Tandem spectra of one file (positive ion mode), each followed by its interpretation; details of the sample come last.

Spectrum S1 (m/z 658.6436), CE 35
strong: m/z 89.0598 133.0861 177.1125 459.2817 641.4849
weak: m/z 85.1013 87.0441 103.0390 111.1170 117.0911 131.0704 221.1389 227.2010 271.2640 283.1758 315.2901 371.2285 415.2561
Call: Low-mass fragments fit 117.0911 C6H13O2+, 89.0598 C4H9O2+, 87.0441 C4H7O2+, 85.1013 C6H13+. Often a marker: 89.0598 (polyethylene glycol unit); isomers are possible. No formula scored well. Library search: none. RT = 476 s

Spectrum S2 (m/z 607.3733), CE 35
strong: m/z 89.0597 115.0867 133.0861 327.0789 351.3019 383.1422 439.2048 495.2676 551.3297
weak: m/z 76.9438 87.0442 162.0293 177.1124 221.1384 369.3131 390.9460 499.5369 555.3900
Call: Low-mass fragments fit 115.0867 C5H11N2O+, 89.0597 C4H9O2+, 87.0442 C4H7O2+. Often a marker: 89.0597 (polyethylene glycol unit); isomers are possible. No formula scored well. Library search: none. RT = 477 s

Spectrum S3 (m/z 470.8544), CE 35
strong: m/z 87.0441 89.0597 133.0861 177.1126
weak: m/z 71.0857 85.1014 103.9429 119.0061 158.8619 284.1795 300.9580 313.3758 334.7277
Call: Low-mass fragments fit 89.0597 C4H9O2+, 87.0441 C4H7O2+, 85.1014 C6H13+, 71.0857 C5H11+. Often a marker: 89.0597 (polyethylene glycol unit); isomers are possible. No formula scored well. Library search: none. RT = 477 s

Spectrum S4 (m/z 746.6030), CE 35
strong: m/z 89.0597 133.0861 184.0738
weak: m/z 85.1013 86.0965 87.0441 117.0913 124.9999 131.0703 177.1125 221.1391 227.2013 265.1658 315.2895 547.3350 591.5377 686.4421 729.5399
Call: Low-mass fragments fit 89.0597 C4H9O2+, 87.0441 C4H7O2+, 85.1013 C6H13+. Often a marker: 89.0597 (polyethylene glycol unit); isomers are possible. No formula scored well. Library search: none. RT = 478 s

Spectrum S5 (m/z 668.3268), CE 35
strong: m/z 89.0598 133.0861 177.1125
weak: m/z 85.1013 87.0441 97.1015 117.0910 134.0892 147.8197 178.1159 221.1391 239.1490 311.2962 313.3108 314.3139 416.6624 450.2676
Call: Low-mass fragments fit 117.0910 C6H13O2+, 89.0598 C4H9O2+, 87.0441 C4H7O2+, 85.1013 C6H13+. Often a marker: 89.0598 (polyethylene glycol unit); isomers are possible. Formula candidates: C31H51NNaO13+ (score 0.35, explains 77%). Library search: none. RT = 478 s

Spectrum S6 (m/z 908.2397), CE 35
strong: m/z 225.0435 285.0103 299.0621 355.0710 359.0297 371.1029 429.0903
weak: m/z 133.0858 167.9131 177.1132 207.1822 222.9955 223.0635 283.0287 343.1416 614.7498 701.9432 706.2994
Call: Reads as siloxane background ion. RT = 479 s

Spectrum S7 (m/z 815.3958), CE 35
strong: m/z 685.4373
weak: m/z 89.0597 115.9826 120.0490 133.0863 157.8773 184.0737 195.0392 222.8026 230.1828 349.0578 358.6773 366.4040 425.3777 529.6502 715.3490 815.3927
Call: Low-mass fragments fit 89.0597 C4H9O2+. No formula scored well. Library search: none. RT = 479 s

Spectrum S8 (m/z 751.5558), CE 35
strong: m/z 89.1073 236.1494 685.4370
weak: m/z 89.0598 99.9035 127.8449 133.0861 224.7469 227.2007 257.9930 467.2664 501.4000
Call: Low-mass fragments fit 89.1073 C4H13N2+, 89.0598 C4H9O2+. No formula scored well. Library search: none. RT = 481 s

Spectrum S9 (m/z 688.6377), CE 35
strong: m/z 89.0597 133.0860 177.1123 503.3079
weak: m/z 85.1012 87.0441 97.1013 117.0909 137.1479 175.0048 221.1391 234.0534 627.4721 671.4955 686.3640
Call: Low-mass fragments fit 117.0909 C6H13O2+, 97.1013 C7H13+, 89.0597 C4H9O2+, 87.0441 C4H7O2+, 85.1012 C6H13+. Often a marker: 89.0597 (polyethylene glycol unit); isomers are possible. No formula scored well. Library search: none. The spectrum may be mixed. RT = 482 s

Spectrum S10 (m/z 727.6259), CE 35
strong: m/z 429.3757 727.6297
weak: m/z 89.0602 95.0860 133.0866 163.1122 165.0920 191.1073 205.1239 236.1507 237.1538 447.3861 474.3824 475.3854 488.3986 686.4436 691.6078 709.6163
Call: Low-mass fragments fit 163.1122 C11H15O+, 95.0860 C7H11+, 89.0602 C4H9O2+. Often a marker: 89.0602 (polyethylene glycol unit); isomers are possible. No formula scored well. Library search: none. The spectrum may be mixed. RT = 482 s

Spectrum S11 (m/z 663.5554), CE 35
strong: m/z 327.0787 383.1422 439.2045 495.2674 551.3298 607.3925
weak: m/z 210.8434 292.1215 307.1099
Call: Best ion formula, uncertain: C39H76NaO6+. This ion alone may not settle the call. Some main peaks are unassigned, so the spectrum may be mixed. The spectrum may be mixed. RT = 483 s

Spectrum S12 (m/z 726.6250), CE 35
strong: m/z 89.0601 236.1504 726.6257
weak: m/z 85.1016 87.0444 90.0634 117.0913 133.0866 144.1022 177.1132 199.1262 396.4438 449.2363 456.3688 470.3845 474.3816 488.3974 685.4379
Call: C43H84NO7+; most likely C43H83NO7 as [M+H]+. No structure assigned. Class: Glycerolipids. The spectrum may be mixed. RT = 483 s.
Peaks: 85.1016 = C6H13+ | 87.0444 = C4H7O2+ | 117.0913 = C6H13O2+ | 144.1022 = C7H14NO2+ | 236.1504 = C10H22NO5+ | 456.3688 = C26H50NO5+ | 470.3845 = C27H52NO5+ | 726.6257 = C43H84NO7+ (precursor)

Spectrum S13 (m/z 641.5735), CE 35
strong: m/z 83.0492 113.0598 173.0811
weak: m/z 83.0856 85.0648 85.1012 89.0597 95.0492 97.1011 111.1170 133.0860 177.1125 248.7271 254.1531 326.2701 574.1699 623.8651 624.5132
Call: Best ion formula, uncertain: C39H77O6+. RT = 484 s.
Peaks: 83.0492 = C5H7O+ | 83.0856 = C6H11+ | 85.0648 = C5H9O+ | 85.1012 = C6H13+ | 95.0492 = C6H7O+ | 97.1011 = C7H13+ | 111.1170 = C8H15+ | 113.0598 = C6H9O2+ | 173.0811 = C8H13O4+

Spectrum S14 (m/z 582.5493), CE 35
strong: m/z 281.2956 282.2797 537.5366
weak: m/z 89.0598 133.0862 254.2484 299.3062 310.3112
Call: Best ion formula, uncertain: C36H72NO4+. Some main peaks are unassigned, so the spectrum may be mixed. The spectrum may be mixed. RT = 484 s

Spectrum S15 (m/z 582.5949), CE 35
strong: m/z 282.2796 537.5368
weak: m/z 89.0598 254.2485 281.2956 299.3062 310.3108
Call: [M+NH4]+ of C36H72N2O2; a weak lead is N-[2-(hexadecanoylamino)ethyl]octadecanamide, CCCCCCCCCCCCCCCCCC(=O)NCCNC(=O)CCCCCCCCCCCCCCC or something close to it. RT = 484 s.
Candidates for C36H72N2O2 [M+NH4]+, with the chance of each: N-[2-(hexadecanoylamino)ethyl]octadecanamide, CCCCCCCCCCCCCCCCCC(=O)NCCNC(=O)CCCCCCCCCCCCCCC: 64% | something else: 36%
Peaks: 281.2956 = C18H37N2+ | 282.2796 = C18H36NO+ | 299.3062 = C18H39N2O+ | 537.5368 = C34H69N2O2+ (loss of C2H7N)

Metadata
Organism: Homo sapiens
Acquired on: Obitrap ID-X Tribrid
Sample: material: tibial bone; clinical group: deceased body donor; time: 219 days post-mortem; decomposition stage: Skeletonised; method: reversed-phase C18, positive ESI, lipidomics
Project: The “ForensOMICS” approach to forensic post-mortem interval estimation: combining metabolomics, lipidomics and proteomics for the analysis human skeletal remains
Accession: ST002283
